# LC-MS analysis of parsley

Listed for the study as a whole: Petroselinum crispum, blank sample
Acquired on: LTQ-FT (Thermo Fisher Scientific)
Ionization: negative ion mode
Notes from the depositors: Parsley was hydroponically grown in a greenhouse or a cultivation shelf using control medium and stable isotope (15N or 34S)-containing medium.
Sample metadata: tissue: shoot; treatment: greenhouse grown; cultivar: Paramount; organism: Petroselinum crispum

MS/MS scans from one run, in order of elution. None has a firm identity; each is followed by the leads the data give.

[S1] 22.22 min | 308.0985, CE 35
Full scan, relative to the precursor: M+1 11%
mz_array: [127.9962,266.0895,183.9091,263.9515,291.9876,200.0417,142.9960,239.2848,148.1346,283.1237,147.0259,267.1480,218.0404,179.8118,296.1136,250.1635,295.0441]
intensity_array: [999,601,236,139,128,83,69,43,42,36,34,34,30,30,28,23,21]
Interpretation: Tentative composition C11H18NO9-.

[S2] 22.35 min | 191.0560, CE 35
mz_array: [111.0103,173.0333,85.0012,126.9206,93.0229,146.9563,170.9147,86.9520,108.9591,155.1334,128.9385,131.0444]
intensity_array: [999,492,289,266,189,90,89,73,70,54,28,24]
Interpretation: Tentative composition C7H11O6-. Much of the strong signal is not assigned to this ion. The spectrum may be mixed.

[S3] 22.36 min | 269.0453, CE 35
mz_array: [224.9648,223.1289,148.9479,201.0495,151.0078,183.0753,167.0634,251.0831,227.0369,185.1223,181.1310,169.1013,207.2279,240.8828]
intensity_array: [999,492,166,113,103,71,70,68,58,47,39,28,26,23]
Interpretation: Tentative composition C15H9O5-. A better scan would help confirm this. Much of the strong signal is not assigned to this ion. The spectrum may be mixed.

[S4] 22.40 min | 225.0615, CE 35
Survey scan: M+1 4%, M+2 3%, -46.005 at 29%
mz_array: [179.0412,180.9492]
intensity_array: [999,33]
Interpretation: Tentative composition C7H13O8-. A better scan would help confirm this. Much of the strong signal is not assigned to this ion.

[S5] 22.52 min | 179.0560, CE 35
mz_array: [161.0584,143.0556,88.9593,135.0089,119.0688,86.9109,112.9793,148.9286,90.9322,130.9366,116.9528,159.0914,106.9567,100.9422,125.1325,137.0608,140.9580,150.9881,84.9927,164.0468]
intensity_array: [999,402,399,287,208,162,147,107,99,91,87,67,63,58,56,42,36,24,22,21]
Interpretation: Tentative composition C6H11O6-. Much of the strong signal is not assigned to this ion. The spectrum may be mixed.

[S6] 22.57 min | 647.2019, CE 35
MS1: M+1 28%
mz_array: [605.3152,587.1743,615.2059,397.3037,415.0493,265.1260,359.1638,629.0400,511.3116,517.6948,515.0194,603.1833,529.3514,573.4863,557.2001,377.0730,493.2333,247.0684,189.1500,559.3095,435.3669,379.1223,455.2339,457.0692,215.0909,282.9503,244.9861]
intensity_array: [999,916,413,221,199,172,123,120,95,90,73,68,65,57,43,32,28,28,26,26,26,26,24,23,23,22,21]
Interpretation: Tentative composition C24H39O20-. A better scan would help confirm this. Much of the strong signal is not assigned to this ion.

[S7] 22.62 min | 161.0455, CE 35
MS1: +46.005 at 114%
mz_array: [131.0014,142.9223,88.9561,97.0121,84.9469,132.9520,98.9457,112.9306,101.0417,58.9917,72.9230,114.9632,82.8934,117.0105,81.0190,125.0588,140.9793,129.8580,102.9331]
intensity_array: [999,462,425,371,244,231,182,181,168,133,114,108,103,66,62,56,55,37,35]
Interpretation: Tentative composition C6H9O5-. A better scan would help confirm this. Much of the strong signal is not assigned to this ion.

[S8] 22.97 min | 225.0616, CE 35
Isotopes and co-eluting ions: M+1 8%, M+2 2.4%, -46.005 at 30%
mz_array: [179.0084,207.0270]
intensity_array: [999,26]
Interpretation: Tentative composition C7H13O8-. A better scan would help confirm this. Much of the strong signal is not assigned to this ion.
